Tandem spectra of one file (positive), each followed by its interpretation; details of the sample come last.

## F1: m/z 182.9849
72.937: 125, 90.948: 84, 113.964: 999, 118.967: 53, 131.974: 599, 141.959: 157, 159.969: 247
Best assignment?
Likely inorganic or metal-containing ion. tR 6.5 min.

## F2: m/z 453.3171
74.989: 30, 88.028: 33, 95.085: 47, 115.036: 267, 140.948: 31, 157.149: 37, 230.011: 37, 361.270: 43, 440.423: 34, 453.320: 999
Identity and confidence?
Best ion formula, uncertain: C24H46NaO6+. A better scan would help confirm this. tR 6.5 min.
Assigned peaks: 453.320: C24H46NaO6+ precursor; 361.270: C21H38NaO3+ (loss of C3H8O3); 115.036: C3H8NaO3+; 95.085: C7H11+

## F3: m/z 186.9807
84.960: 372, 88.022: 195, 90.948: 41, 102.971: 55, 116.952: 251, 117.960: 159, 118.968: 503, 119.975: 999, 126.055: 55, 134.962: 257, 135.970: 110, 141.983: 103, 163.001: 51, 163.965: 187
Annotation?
Likely inorganic or metal-containing ion. tR 6.5 min.

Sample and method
Organism: Rattus norvegicus
Mass spectrometer: maXis
Preparation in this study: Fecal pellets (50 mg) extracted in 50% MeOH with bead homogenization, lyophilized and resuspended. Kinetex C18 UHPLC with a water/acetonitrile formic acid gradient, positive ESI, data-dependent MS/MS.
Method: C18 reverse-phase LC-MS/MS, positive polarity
Material: feces
Title: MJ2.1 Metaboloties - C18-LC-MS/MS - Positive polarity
